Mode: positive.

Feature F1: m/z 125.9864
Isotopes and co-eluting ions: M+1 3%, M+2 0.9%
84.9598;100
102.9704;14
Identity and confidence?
Likely calcium adduct ion: CaC3H4NO2+. Confidence 0.65. RT = 10.3 min CE 30.

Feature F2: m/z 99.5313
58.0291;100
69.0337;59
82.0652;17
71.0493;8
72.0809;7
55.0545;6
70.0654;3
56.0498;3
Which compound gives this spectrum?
Unassigned. RT = 10.3 min CE 30.

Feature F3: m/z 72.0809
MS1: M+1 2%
72.0809;100 [C4H10N+ (precursor)]
55.0546;5 [C4H7+]
57.0576;1
Best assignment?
Composition C4H10N+; not identified further. Possibly formed in the source. Confidence 1.00. RT = 10.3 min CE 30.

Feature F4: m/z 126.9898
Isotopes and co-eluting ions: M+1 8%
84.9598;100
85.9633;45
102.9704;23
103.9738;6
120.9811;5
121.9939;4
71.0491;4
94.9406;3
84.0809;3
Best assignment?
Likely inorganic or metal-containing ion. Confidence 0.80. RT = 10.3 min CE 30.

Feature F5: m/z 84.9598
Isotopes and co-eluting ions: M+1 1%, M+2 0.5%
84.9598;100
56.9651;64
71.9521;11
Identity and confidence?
Likely inorganic or metal-containing ion. Confidence 0.80. RT = 10.3 min CE 30.

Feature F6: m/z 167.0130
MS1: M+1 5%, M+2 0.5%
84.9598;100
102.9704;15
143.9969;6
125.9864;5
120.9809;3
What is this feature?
Likely inorganic or metal-containing ion. Confidence 0.80. RT = 10.4 min CE 30.

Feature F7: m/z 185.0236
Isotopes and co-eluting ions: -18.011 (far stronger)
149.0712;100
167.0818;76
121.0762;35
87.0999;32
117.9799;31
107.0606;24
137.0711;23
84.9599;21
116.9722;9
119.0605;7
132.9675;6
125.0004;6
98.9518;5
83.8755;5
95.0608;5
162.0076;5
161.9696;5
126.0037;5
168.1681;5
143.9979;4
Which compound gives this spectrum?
Likely inorganic or metal-containing ion. This scan alone may not settle the call. Confidence 0.78. RT = 10.4 min CE 30.

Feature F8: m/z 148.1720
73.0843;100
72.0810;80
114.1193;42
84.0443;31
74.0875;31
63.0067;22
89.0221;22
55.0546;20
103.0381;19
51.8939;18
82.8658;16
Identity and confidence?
Best ion formula, uncertain: C7H20N3+. What was isolated is the M+2 isotope of that ion. The spectrum may be mixed. RT = 10.4 min CE 30.

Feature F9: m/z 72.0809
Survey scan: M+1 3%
72.0809;100 [C4H10N+ (precursor)]
55.0546;5 [C4H7+]
57.0577;2
Annotation?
Composition C4H10N+; not identified further. Possibly formed in the source. Confidence 1.00. RT = 10.4 min CE 30.

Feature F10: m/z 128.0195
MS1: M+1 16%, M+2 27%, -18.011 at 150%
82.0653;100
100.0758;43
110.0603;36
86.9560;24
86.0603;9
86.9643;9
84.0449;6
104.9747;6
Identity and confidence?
Likely inorganic or metal-containing ion. This scan alone may not settle the call. Confidence 0.78. RT = 10.4 min CE 30.

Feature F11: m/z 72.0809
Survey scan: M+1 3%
72.0809;100 [C4H10N+ (precursor)]
55.0546;6 [C4H7+]
57.0577;2
Annotation?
Composition C4H10N+; not identified further. Possibly formed in the source. Confidence 1.00. RT = 10.5 min CE 30.

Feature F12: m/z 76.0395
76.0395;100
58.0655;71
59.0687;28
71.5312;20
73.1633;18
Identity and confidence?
Composition C2H6NO2+; not identified further. This scan alone may not settle the call. Some main peaks are unassigned, so the spectrum may be mixed. RT = 10.5 min CE 30.

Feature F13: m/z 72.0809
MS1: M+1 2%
72.0809;100 [C4H10N+ (precursor)]
55.0546;7 [C4H7+]
57.0577;2
What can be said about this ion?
Composition C4H10N+; not identified further. Possibly formed in the source. Confidence 1.00. RT = 10.5 min CE 30.

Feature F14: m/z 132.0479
61.0110;100 [C2H5S+]
73.0843;20
86.0968;17
125.0894;17
75.1036;16
62.0856;15
Best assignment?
Composition C5H10NOS+; not identified further. This scan alone may not settle the call. Confidence 0.98. RT = 10.5 min CE 30.

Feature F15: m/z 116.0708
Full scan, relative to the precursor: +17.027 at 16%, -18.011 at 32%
70.0653;100 [C4H8N+]
116.0707;29 [C5H10NO2+ (precursor)]
What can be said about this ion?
C5H10NO2+; most likely C5H9NO2 as [M+H]+. No structure assigned. Class: Carboxylic acids and derivatives. This scan alone may not settle the call. Confidence 0.73. RT = 10.6 min CE 30.
Structure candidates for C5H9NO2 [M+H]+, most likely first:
  32% Proline, O=C(O)C1CCCN1
  3% Allylglycine, C=CCC(N)C(=O)O
  65% something else

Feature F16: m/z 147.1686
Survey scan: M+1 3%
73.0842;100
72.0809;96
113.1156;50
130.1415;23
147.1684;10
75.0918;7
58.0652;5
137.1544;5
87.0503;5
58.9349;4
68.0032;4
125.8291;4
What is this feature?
Composition C7H20N3+; not identified further. What was isolated is the M+1 isotope of that ion. RT = 10.6 min CE 30.

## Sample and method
Organism or sample type: Arabidopsis thaliana
Acquired on: Thermo Q Exactive HF hybrid Orbitrap
This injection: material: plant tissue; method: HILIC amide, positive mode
Study: Arabidopsis Nit1 knockout metabolomics
